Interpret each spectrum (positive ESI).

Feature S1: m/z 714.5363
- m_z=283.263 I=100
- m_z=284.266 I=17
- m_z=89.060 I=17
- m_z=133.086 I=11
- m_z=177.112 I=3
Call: [M+NH4]+ of C36H72O12; probably CCCCCCCCCCCCCCCC(=O)OCCOCCOCCOCCOCCOCCOCCOCCOCCOCCO or a near isomer. Likely class: Fatty Acyls. RT = 5.2 min.
Structure candidates for C36H72O12 [M+NH4]+, most likely first: CCCCCCCCCCCCCCCC(=O)OCCOCCOCCOCCOCCOCCOCCOCCOCCOCCO: 0.74; other: 0.26
Annotated peaks: 283.263 = C18H35O2+; 89.060 = C4H9O2+

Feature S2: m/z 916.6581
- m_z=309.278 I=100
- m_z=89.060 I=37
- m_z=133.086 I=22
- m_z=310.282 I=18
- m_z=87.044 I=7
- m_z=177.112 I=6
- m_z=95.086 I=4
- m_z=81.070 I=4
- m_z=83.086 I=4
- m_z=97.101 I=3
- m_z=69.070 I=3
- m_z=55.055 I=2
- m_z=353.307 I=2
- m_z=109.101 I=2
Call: [M+NH4]+ of C46H90O16; probably CCCCCCCCC=CCCCCCCCC(=O)OCCOCCOCCOCCOCCOCCOCCOCCOCCOCCOCCOCCOCCOCCO or a near isomer. RT = 5.2 min.
Structure candidates for C46H90O16 [M+NH4]+, most likely first: CCCCCCCCC=CCCCCCCCC(=O)OCCOCCOCCOCCOCCOCCOCCOCCOCCOCCOCCOCCOCCOCCO: 0.74; other: 0.26
Annotated peaks: 309.278 = C20H37O2+; 177.112 = C8H17O4+; 95.086 = C7H11+; 89.060 = C4H9O2+; 87.044 = C4H7O2+

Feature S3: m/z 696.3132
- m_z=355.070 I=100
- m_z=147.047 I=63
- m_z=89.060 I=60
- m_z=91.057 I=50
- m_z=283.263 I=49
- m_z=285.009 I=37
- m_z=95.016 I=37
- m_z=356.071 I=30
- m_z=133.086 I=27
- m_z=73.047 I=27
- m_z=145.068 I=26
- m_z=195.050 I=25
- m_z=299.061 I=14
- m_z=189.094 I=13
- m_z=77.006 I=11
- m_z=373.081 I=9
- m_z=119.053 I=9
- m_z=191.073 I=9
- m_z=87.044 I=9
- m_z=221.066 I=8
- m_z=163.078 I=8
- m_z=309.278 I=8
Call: Fragments with one fitting formula: 89.060 C4H9O2+, 87.044 C4H7O2+. Often a marker: 89.060 (polyethylene glycol unit); isomers are possible. RT = 5.2 min

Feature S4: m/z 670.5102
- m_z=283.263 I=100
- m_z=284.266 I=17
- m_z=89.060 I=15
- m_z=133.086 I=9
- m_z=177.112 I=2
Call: [M+NH4]+ of C34H68O11; probably CCCCCCCCCCCCCCCC(=O)OCCOCCOCCOCCOCCOCCOCCOCCOCCO or a near isomer. Likely class: Fatty Acyls. RT = 5.2 min.
Structure candidates for C34H68O11 [M+NH4]+, most likely first: CCCCCCCCCCCCCCCC(=O)OCCOCCOCCOCCOCCOCCOCCOCCOCCO: 0.71; other: 0.29
Annotated peaks: 283.263 = C18H35O2+; 89.060 = C4H9O2+

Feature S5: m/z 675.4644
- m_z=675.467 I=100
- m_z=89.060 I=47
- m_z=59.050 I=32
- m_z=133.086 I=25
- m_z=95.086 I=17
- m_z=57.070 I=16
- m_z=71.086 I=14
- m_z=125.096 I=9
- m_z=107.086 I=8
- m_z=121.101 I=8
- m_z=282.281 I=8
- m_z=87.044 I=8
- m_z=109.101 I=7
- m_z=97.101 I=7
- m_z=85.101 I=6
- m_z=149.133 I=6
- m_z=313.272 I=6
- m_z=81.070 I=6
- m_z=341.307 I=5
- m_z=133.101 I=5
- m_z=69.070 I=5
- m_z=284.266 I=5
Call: Ion C34H68NaO11+, likely [M+Na]+ of C34H68O11; structure open. Another ion of the same compound would help confirm this. RT = 5.2 min.
Annotated peaks: 675.467 = C34H68NaO11+ (precursor); 341.307 = C21H41O3+; 313.272 = C19H37O3+; 149.133 = C11H17+; 125.096 = C8H13O+; 121.101 = C9H13+; 109.101 = C8H13+; 107.086 = C8H11+; 97.101 = C7H13+; 95.086 = C7H11+; 89.060 = C4H9O2+; 87.044 = C4H7O2+; 85.101 = C6H13+; 81.070 = C6H9+; 71.086 = C5H11+; 69.070 = C5H9+; 59.050 = C3H7O+; 57.070 = C4H9+

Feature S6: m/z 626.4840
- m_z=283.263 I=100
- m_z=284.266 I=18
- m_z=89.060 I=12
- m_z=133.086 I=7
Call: [M+NH4]+ of C32H64O10; probably CCCCCCCCCCCCCCCC(=O)OCCOCCOCCOCCOCCOCCOCCOCCO or a near isomer. Likely class: Fatty Acyls. RT = 5.2 min.
Structure candidates for C32H64O10 [M+NH4]+, most likely first: CCCCCCCCCCCCCCCC(=O)OCCOCCOCCOCCOCCOCCOCCOCCO: 0.79; other: 0.21
Annotated peaks: 283.263 = C18H35O2+; 89.060 = C4H9O2+

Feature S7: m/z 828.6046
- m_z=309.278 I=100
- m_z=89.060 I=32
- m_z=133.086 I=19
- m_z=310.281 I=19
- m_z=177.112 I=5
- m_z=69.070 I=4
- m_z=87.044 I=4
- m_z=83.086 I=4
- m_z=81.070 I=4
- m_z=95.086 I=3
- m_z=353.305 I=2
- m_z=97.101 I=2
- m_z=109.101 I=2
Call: [M+NH4]+ of C42H82O14; a weak lead is CCCCCCCCC=CCCCCCCCC(=O)OCCOCCOCCOCCOCCOCCOCCOCCOCCOCCOCCOCCO or something close to it. RT = 5.3 min.
Structure candidates for C42H82O14 [M+NH4]+, most likely first: CCCCCCCCC=CCCCCCCCC(=O)OCCOCCOCCOCCOCCOCCOCCOCCOCCOCCOCCOCCO: 0.69; other: 0.31
Annotated peaks: 309.278 = C20H37O2+; 177.112 = C8H17O4+; 89.060 = C4H9O2+; 69.070 = C5H9+

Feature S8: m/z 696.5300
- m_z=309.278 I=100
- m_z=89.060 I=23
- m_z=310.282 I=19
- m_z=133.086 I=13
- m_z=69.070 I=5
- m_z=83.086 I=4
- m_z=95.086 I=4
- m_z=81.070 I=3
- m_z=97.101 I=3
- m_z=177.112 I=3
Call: [M+NH4]+ of C36H70O11; a weak lead is CCCCCCCCC=CCCCCCCCC(=O)OCCOCCOCCOCCOCCOCCOCCOCCOCCO or something close to it. Likely class: Fatty Acyls. RT = 5.3 min.
Structure candidates for C36H70O11 [M+NH4]+, most likely first: CCCCCCCCC=CCCCCCCCC(=O)OCCOCCOCCOCCOCCOCCOCCOCCOCCO: 0.65; other: 0.35
Annotated peaks: 309.278 = C20H37O2+; 89.060 = C4H9O2+; 69.070 = C5H9+

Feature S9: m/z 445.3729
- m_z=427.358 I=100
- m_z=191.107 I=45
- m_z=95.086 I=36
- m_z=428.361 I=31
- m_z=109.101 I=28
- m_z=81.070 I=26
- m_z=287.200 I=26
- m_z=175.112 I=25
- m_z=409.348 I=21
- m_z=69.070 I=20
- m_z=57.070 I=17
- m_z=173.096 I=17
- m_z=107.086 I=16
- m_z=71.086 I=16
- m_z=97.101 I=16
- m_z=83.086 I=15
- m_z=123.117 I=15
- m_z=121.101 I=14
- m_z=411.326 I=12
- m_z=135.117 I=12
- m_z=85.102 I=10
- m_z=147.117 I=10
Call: Fragments with one fitting formula: 147.117 C11H15+, 135.117 C10H15+, 123.117 C9H15+, 121.101 C9H13+, 109.101 C8H13+, 107.086 C8H11+, 97.101 C7H13+, 95.086 C7H11+, 85.102 C6H13+, 83.086 C6H11+, 81.070 C6H9+, 71.086 C5H11+, 69.070 C5H9+, 57.070 C4H9+. RT = 5.3 min

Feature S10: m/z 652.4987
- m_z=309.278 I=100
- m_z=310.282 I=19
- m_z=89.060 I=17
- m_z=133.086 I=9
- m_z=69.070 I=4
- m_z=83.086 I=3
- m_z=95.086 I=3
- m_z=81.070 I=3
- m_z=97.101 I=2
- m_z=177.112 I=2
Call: [M+NH4]+ of C34H66O10; a weak lead is CCCCCCCCC=CCCCCCCCC(=O)OCCOCCOCCOCCOCCOCCOCCOCCO or something close to it. Likely class: Fatty Acyls. RT = 5.3 min.
Structure candidates for C34H66O10 [M+NH4]+, most likely first: CCCCCCCCC=CCCCCCCCC(=O)OCCOCCOCCOCCOCCOCCOCCOCCO: 0.59; other: 0.41
Annotated peaks: 309.278 = C20H37O2+; 69.070 = C5H9+

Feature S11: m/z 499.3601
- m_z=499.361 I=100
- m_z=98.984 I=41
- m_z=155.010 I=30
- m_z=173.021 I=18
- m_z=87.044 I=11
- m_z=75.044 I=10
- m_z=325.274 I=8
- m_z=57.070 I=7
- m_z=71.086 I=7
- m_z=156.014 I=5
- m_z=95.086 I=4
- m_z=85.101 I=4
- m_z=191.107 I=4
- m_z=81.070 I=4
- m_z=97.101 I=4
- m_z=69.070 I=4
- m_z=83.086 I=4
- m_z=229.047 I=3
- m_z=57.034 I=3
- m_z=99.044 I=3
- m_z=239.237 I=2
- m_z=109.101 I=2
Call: Fragments with one fitting formula: 109.101 C8H13+, 97.101 C7H13+, 95.086 C7H11+, 87.044 C4H7O2+, 85.101 C6H13+, 83.086 C6H11+, 81.070 C6H9+, 75.044 C3H7O2+, 71.086 C5H11+, 69.070 C5H9+, 57.070 C4H9+, 57.034 C3H5O+. Candidate ion formulas, none certain: C26H52NaO7+ 0.17. RT = 5.3 min

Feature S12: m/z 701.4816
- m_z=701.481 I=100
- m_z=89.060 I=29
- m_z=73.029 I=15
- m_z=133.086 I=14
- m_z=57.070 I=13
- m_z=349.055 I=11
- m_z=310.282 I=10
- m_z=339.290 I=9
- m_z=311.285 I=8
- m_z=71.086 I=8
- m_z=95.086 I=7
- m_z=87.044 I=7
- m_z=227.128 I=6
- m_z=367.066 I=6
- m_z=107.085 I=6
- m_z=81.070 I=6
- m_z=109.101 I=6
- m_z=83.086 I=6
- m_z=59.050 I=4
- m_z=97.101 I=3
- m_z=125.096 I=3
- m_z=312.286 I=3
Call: [M+Na]+ of C36H70O11; a weak lead is CCCCCCCCC=CCCCCCCCC(=O)OCCOCCOCCOCCOCCOCCOCCOCCOCCO or something close to it. Another ion of the same compound would help confirm this. RT = 5.3 min.
Annotated peaks: 701.481 = C36H70NaO11+ (precursor); 339.290 = C21H39O3+; 227.128 = C12H19O4+; 125.096 = C8H13O+; 109.101 = C8H13+; 107.085 = C8H11+; 97.101 = C7H13+; 95.086 = C7H11+; 89.060 = C4H9O2+; 87.044 = C4H7O2+; 83.086 = C6H11+; 81.070 = C6H9+; 73.029 = C3H5O2+; 71.086 = C5H11+; 59.050 = C3H7O+; 57.070 = C4H9+

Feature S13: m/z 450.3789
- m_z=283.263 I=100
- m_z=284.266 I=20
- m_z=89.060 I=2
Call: Composition C24H52NO6+; not identified further. Much of the strong signal is not assigned to this ion. RT = 5.3 min

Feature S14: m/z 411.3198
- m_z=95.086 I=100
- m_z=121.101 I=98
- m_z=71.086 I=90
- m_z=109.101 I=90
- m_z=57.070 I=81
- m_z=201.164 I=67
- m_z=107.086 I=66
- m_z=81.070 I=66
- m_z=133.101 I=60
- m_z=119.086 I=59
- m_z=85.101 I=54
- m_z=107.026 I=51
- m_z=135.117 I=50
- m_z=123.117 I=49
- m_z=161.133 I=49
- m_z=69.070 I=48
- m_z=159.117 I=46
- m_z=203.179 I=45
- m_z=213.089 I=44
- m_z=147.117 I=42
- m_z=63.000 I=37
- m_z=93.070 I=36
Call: Fragments with one fitting formula: 161.133 C12H17+, 159.117 C12H15+, 147.117 C11H15+, 135.117 C10H15+, 123.117 C9H15+, 121.101 C9H13+, 119.086 C9H11+, 109.101 C8H13+, 107.086 C8H11+, 95.086 C7H11+, 93.070 C7H9+, 85.101 C6H13+, 81.070 C6H9+, 71.086 C5H11+, 69.070 C5H9+, 57.070 C4H9+. Candidate ion formulas, none certain: C23H43N2O4+ 0.19. RT = 5.3 min

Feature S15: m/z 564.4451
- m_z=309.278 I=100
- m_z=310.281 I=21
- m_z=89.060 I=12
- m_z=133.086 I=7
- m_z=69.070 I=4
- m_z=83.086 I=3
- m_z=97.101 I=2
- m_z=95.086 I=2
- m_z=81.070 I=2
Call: [M+NH4]+ of C30H58O8; a weak lead is CCCCCCCCC=CCCCCCCCC(=O)OCCOCCOCCOCCOCCOCCO or something close to it. Likely class: Fatty Acyls. RT = 5.3 min.
Structure candidates for C30H58O8 [M+NH4]+, most likely first: CCCCCCCCC=CCCCCCCCC(=O)OCCOCCOCCOCCOCCOCCO: 0.68; other: 0.32
Annotated peaks: 309.278 = C20H37O2+

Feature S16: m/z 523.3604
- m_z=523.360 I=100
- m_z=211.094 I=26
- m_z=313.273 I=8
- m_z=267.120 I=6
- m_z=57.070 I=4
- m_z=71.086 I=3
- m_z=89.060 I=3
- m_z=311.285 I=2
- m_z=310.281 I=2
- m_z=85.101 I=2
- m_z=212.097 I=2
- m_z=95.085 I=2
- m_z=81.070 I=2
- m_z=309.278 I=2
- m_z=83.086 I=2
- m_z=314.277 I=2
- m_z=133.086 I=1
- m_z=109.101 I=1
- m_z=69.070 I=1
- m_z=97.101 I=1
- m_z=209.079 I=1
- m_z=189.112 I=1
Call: Tentative composition C28H52NaO7+. RT = 5.3 min.
Annotated peaks: 523.360 = C28H52NaO7+ (precursor); 313.273 = C19H37O3+; 267.120 = C12H20NaO5+; 211.094 = C9H16NaO4+; 109.101 = C8H13+; 97.101 = C7H13+; 95.085 = C7H11+; 85.101 = C6H13+; 83.086 = C6H11+; 81.070 = C6H9+; 71.086 = C5H11+; 69.070 = C5H9+; 57.070 = C4H9+

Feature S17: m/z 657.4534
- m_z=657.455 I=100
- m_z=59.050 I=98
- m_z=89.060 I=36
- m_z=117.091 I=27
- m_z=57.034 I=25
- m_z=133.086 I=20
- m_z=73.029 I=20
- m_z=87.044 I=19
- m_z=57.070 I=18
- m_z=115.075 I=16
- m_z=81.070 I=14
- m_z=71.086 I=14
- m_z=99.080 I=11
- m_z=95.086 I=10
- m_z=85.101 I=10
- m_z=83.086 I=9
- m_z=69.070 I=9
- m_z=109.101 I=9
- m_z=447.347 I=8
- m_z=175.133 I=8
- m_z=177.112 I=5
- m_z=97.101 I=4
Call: Tentative composition C36H65O10+. Another ion of the same compound would help confirm this. RT = 5.3 min.
Annotated peaks: 657.455 = C36H65O10+ (precursor); 447.347 = C28H47O4+; 175.133 = C9H19O3+; 117.091 = C6H13O2+; 115.075 = C6H11O2+; 109.101 = C8H13+; 99.080 = C6H11O+; 97.101 = C7H13+; 95.086 = C7H11+; 87.044 = C4H7O2+; 85.101 = C6H13+; 83.086 = C6H11+; 81.070 = C6H9+; 73.029 = C3H5O2+; 71.086 = C5H11+; 69.070 = C5H9+; 59.050 = C3H7O+; 57.070 = C4H9+; 57.034 = C3H5O+

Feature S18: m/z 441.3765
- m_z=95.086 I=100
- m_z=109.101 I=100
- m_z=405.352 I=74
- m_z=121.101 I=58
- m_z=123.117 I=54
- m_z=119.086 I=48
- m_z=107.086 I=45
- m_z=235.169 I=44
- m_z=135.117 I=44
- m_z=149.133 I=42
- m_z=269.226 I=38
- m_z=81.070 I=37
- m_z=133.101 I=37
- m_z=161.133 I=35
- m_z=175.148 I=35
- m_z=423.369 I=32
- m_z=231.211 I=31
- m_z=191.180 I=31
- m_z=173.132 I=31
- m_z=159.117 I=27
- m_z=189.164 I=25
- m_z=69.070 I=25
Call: Fragments with one fitting formula: 173.132 C13H17+, 161.133 C12H17+, 159.117 C12H15+, 149.133 C11H17+, 135.117 C10H15+, 123.117 C9H15+, 121.101 C9H13+, 119.086 C9H11+, 109.101 C8H13+, 107.086 C8H11+, 95.086 C7H11+, 81.070 C6H9+, 69.070 C5H9+. RT = 5.3 min

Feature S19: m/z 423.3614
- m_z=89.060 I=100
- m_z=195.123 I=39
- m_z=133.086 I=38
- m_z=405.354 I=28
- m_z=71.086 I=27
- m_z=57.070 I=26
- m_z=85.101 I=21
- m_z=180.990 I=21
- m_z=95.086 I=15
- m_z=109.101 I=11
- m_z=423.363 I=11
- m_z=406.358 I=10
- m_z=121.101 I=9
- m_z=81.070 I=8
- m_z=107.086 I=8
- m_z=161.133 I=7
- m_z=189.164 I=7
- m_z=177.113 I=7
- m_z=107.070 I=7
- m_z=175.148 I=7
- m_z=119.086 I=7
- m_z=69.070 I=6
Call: Tentative composition C30H47O+. Another ion of the same compound would help confirm this. Much of the strong signal is not assigned to this ion. RT = 5.3 min

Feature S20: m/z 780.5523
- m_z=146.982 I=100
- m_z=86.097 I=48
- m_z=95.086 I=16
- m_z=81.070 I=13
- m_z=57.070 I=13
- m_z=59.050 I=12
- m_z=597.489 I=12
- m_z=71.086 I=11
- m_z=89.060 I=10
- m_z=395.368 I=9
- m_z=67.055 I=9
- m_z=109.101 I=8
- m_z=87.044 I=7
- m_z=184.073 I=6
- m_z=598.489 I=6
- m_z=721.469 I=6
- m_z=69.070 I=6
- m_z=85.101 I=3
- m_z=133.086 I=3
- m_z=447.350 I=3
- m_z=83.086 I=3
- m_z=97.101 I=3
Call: Ion C42H80NNaO8P+, likely [M+Na]+ of C42H80NO8P; structure open. Likely class: Glycerophospholipids. RT = 5.3 min.
Annotated peaks: 395.368 = C29H47+; 146.982 = C2H5NaO4P+; 109.101 = C8H13+; 95.086 = C7H11+; 87.044 = C4H7O2+; 86.097 = C5H12N+; 81.070 = C6H9+; 71.086 = C5H11+; 69.070 = C5H9+; 67.055 = C5H7+; 59.050 = C3H7O+; 57.070 = C4H9+

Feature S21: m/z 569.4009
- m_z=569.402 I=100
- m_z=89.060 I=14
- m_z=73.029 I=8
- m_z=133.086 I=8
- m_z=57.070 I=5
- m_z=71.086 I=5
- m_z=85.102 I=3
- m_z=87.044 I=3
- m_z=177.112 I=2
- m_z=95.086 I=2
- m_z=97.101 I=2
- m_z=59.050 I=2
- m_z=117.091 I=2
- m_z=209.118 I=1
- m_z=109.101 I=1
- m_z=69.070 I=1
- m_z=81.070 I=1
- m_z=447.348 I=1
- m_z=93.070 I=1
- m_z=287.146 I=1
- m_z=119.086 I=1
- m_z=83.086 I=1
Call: [M+Na]+ of C30H58O8; a weak lead is CCCCCCCCC=CCCCCCCCC(=O)OCCOCCOCCOCCOCCOCCO or something close to it. Another ion of the same compound would help confirm this. RT = 5.3 min.
Annotated peaks: 569.402 = C30H58NaO8+ (precursor); 447.348 = C28H47O4+; 287.146 = C12H24NaO6+; 209.118 = C12H17O3+; 119.086 = C9H11+; 117.091 = C6H13O2+; 109.101 = C8H13+; 97.101 = C7H13+; 95.086 = C7H11+; 93.070 = C7H9+; 87.044 = C4H7O2+; 85.102 = C6H13+; 83.086 = C6H11+; 81.070 = C6H9+; 73.029 = C3H5O2+; 71.086 = C5H11+; 69.070 = C5H9+; 59.050 = C3H7O+; 57.070 = C4H9+

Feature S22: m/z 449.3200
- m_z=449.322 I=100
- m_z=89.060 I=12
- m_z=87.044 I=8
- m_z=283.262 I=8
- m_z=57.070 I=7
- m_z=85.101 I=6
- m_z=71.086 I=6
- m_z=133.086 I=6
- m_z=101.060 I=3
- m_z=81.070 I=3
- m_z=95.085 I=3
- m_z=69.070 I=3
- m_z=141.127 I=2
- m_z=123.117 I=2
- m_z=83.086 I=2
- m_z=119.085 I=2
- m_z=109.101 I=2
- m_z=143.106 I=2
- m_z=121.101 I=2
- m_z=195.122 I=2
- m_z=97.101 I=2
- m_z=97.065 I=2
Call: Tentative composition C25H46NaO5+. RT = 5.4 min.
Annotated peaks: 449.322 = C25H46NaO5+ (precursor); 283.262 = C18H35O2+; 195.122 = C8H19O5+; 143.106 = C8H15O2+; 141.127 = C9H17O+; 123.117 = C9H15+; 121.101 = C9H13+; 119.085 = C9H11+; 109.101 = C8H13+; 101.060 = C5H9O2+; 97.101 = C7H13+; 97.065 = C6H9O+; 95.085 = C7H11+; 87.044 = C4H7O2+; 85.101 = C6H13+; 83.086 = C6H11+; 81.070 = C6H9+; 71.086 = C5H11+; 69.070 = C5H9+; 57.070 = C4H9+

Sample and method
Organism: Homo sapiens
Instrument: Q Exactive
Study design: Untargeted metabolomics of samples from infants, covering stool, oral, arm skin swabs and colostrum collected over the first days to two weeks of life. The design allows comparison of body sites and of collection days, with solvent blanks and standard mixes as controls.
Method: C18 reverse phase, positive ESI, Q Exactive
Time: day 7
Extract: ethanol-water (9:1)
Material: feces
Repository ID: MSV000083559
